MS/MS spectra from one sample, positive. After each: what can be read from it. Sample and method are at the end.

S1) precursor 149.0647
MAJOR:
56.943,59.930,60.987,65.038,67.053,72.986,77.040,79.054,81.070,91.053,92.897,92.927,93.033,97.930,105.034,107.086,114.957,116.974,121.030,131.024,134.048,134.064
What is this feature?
No confident match or formula. Observed at 7.0 min.

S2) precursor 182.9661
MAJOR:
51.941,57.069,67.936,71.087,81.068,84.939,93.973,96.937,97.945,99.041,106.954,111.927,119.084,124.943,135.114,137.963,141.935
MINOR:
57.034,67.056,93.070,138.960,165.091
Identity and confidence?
No confident match or formula. Observed at 7.0 min.

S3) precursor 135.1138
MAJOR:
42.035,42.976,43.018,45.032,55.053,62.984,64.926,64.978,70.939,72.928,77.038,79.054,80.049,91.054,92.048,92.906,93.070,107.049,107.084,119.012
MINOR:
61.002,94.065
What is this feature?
Not annotated. Observed at 7.0 min.

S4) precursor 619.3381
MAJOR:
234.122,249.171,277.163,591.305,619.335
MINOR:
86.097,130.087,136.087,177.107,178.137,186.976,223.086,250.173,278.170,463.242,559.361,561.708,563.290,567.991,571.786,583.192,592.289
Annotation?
Precursor loses C2H4 to 591.305. Fragments with one fitting formula: 130.087 C6H12NO2+, 86.097 C5H12N+. Observed at 7.0 min.

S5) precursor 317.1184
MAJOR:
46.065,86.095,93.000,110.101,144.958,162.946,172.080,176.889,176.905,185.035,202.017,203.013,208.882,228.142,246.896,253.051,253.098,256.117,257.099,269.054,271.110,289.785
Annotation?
Fragments with one fitting formula: 86.095 C5H12N+, 46.065 C2H8N+. Possible markers: 86.095 (leucine or isoleucine immonium). Observed at 7.1 min.

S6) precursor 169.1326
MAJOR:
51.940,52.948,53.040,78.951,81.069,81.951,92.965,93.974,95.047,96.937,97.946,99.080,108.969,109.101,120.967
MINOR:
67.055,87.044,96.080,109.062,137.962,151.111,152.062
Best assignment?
Fragments with one fitting formula: 109.101 C8H13+, 67.055 C5H7+. Observed at 7.2 min.

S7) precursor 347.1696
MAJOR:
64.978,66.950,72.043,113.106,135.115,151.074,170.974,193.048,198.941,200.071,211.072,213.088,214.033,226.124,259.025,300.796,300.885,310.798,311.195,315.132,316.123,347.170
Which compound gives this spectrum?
Fragments with one fitting formula: 113.106 C6H13N2+, 72.043 C3H6NO+. Observed at 7.2 min.

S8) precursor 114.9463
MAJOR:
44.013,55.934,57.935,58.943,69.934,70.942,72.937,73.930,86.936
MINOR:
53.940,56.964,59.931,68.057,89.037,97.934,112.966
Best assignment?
Reads as inorganic or metal-containing ion. Observed at 7.2 min.

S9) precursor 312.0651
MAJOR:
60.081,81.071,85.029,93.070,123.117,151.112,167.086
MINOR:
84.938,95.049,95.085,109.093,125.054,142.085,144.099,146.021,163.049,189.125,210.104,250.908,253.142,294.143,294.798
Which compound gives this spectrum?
Fragments with one fitting formula: 95.085 C7H11+, 93.070 C7H9+, 85.029 C4H5O2+, 81.071 C6H9+, 60.081 C3H10N+. Possible markers: 85.029 (the acylcarnitine marker). Observed at 7.5 min.

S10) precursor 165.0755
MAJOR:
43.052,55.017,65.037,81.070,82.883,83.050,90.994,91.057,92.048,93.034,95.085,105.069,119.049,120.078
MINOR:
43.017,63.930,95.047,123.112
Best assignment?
Fragments with one fitting formula: 95.085 C7H11+, 81.070 C6H9+, 43.017 C2H3O+. Observed at 7.6 min.

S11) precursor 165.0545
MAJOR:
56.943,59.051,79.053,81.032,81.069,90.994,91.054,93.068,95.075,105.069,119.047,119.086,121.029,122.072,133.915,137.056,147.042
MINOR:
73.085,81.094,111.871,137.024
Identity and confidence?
The ion is C9H9O3+. Observed at 7.6 min.

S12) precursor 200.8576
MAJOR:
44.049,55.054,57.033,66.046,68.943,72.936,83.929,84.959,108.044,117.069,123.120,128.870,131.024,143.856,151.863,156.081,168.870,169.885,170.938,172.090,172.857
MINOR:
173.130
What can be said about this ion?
No annotation. Observed at 7.6 min.

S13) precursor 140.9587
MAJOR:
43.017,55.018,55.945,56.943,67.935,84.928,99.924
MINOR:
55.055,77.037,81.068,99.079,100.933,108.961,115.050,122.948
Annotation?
Reads as inorganic or metal-containing ion. Observed at 7.7 min.

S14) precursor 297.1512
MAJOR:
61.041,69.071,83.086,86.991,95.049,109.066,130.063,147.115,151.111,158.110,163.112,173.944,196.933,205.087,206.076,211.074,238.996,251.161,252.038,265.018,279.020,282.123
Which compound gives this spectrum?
Fragments with one fitting formula: 83.086 C6H11+, 69.071 C5H9+. Observed at 7.7 min.

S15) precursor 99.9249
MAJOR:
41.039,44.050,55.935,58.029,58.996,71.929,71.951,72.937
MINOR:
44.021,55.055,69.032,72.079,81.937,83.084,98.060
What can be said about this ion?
Precursor loses CO to 71.929, CO2 to 55.935. Observed at 7.7 min.

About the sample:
Source: Homo sapiens
Mass spectrometer: 6545 Q-TOF LC/MS
Study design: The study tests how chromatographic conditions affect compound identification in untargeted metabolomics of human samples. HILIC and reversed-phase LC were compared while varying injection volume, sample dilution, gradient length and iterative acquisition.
Method: reversed-phase LC
Dose: 5 uL injection
Data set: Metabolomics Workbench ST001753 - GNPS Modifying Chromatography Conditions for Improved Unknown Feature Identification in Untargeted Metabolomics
